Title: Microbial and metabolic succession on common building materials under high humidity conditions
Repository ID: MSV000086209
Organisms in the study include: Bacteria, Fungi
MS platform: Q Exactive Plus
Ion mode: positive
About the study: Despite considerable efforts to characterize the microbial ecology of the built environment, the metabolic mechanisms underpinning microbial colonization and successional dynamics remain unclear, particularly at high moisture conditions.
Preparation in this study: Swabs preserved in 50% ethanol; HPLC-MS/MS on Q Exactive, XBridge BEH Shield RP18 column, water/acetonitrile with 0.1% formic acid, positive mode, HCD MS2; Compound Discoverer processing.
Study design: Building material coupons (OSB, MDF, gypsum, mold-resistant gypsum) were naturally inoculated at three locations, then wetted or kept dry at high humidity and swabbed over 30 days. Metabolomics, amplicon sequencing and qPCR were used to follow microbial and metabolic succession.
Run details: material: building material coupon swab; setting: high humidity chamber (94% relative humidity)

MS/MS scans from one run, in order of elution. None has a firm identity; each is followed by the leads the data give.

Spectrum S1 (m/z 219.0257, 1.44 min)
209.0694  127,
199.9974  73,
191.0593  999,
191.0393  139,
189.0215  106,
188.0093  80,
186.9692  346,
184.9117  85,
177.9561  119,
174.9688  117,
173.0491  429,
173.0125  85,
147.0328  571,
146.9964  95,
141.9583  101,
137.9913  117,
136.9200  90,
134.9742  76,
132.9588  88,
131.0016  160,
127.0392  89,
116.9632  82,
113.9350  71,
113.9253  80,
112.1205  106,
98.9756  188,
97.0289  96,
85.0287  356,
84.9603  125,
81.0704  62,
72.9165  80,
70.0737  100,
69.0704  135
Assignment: Best ion formula, uncertain: C6H12KO6+. This scan alone may not settle the call. Much of the strong signal is not assigned to this ion.

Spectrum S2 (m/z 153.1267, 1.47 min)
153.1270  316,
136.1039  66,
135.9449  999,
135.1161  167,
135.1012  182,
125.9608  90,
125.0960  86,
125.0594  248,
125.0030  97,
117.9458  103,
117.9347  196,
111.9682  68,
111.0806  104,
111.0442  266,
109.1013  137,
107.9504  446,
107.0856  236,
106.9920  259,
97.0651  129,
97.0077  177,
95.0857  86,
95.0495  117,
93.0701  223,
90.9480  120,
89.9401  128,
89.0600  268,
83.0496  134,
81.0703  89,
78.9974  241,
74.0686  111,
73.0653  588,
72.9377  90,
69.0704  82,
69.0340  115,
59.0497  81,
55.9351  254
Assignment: Fragment formulas: 135.1161 C10H15+, 109.1013 C8H13+, 107.0856 C8H11+, 93.0701 C7H9+, 83.0496 C5H7O+, 73.0653 C4H9O+. Likely formula C10H16O ([M+H]+, ion C10H17O+). Much of the strong signal is not assigned to this ion.

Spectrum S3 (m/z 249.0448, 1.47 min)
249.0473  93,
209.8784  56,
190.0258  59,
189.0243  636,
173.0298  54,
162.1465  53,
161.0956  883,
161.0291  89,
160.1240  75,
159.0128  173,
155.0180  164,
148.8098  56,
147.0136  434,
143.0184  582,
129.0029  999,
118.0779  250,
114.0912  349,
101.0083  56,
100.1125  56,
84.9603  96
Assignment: Losses from the precursor: C2H4O2 to 189.0243.

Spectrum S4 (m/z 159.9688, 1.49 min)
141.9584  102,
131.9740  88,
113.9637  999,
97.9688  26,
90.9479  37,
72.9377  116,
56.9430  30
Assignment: Reads as inorganic or metal-containing ion.

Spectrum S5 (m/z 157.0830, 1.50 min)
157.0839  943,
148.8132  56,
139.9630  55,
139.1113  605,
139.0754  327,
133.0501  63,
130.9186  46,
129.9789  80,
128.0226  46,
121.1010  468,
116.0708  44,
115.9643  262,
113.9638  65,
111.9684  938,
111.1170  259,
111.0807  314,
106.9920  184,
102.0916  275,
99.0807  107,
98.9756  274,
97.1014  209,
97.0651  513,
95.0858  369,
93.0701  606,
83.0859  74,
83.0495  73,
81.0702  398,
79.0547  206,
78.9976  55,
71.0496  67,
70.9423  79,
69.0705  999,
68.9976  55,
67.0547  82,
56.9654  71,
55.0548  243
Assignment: Best ion formula, uncertain: C6H14NaO3+. This scan alone may not settle the call. Much of the strong signal is not assigned to this ion.

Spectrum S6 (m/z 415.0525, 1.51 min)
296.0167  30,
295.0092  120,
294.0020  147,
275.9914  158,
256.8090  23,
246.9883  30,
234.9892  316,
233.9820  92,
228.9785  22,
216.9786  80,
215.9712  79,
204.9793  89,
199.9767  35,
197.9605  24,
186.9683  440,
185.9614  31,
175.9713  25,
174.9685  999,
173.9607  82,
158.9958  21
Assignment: Reads as inorganic or metal-containing ion.

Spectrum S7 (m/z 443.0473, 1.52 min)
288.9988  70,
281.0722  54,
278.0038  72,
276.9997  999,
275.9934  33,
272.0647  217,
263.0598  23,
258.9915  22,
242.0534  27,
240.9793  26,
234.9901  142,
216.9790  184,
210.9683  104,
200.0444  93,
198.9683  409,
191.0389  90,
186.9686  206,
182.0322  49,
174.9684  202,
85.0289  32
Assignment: Not annotated.

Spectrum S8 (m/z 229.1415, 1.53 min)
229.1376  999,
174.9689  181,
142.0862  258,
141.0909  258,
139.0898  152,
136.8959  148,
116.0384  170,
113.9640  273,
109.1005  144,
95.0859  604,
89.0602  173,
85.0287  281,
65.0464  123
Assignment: Likely formula C10H22O4 ([M+Na]+, ion C10H22NaO4+). This ion alone may not settle the call.

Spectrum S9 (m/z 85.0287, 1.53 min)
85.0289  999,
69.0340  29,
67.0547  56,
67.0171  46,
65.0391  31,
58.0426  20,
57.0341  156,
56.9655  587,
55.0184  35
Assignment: Composition C4H5O2+; not identified further. This scan alone may not settle the call.

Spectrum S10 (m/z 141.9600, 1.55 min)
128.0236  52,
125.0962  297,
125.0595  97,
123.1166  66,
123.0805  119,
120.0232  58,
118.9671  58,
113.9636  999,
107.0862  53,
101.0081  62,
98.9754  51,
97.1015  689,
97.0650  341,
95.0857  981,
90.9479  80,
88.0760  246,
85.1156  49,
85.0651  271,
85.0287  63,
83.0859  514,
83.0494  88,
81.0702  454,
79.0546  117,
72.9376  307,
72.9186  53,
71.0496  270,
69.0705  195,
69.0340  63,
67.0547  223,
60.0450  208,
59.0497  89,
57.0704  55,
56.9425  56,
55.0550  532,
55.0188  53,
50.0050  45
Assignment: No confident match or formula.

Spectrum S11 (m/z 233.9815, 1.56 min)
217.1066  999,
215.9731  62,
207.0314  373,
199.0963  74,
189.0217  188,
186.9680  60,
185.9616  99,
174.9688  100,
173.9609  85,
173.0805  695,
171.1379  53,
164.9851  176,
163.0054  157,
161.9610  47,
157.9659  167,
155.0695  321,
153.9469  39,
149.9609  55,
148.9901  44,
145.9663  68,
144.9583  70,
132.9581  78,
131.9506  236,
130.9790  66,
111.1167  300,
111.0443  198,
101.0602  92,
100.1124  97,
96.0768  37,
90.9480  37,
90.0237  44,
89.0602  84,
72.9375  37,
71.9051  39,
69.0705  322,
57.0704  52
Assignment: No confident match or formula.

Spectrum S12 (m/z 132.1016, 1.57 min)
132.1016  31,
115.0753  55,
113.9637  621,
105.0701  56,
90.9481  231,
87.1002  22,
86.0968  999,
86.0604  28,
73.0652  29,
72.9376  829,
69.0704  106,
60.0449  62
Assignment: Assigned ions: 86.0968 C5H12N+, 69.0704 C5H9+, 60.0449 C2H6NO+. Likely formula C6H13NO2 ([M+H]+, ion C6H14NO2+). Much of the strong signal is not assigned to this ion.

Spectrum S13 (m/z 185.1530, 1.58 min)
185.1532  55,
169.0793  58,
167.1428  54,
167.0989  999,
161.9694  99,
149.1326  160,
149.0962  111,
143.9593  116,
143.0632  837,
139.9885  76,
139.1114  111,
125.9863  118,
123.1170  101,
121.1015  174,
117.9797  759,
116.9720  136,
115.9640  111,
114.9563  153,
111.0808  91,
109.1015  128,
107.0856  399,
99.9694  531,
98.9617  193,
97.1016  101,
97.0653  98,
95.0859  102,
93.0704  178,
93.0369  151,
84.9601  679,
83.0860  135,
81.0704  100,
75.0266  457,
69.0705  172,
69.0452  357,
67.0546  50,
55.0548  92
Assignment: Likely formula C11H20O2 ([M+H]+, ion C11H21O2+). Much of the strong signal is not assigned to this ion.

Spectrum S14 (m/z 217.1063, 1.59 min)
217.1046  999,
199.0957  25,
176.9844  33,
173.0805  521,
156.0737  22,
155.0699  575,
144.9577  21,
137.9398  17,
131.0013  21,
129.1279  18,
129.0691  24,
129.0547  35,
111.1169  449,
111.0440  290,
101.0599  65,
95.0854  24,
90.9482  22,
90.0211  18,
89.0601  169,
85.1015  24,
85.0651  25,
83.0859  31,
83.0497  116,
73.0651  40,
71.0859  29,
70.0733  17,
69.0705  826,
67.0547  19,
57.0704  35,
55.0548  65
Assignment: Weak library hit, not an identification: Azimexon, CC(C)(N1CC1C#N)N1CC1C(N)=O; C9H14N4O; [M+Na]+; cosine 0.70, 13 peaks. Tentative formulas, best first: C10H17O5+ (97% of fragment height). Assuming C10H17O5+: fragments: 173.0805 C8H13O4+, 155.0699 C8H11O3+, 111.1169 C8H15+, 69.0705 C5H9+.

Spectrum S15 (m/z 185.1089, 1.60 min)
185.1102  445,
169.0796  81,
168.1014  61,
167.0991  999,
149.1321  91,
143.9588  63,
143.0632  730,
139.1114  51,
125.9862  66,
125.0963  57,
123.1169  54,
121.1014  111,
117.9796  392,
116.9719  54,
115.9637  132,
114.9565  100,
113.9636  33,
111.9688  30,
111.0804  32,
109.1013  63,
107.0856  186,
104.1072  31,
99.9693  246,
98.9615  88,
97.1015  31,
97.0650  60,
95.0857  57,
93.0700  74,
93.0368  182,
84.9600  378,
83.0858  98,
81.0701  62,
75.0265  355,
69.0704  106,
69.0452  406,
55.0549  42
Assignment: Losses from the precursor: H2O to 167.0991, C3H6 to 143.0632. Fragments with one fitting formula: 149.1321 C11H17+, 121.1014 C9H13+, 107.0856 C8H11+, 83.0858 C6H11+, 69.0704 C5H9+.

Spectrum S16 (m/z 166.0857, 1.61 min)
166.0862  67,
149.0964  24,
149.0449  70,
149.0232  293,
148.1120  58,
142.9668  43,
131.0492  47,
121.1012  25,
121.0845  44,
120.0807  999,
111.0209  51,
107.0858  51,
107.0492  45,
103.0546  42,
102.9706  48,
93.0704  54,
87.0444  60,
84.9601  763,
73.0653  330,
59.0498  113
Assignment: Main product ions: 120.0807 C8H10N+, 87.0444 C4H7O2+, 73.0653 C4H9O+, 59.0498 C3H7O+. [M+H]+ of C9H11NO2, probably Phenylalanine, NC(Cc1ccccc1)C(=O)O.
Chance of each structure for C9H11NO2 [M+H]+: Phenylalanine, NC(Cc1ccccc1)C(=O)O: 0.86; other: 0.14
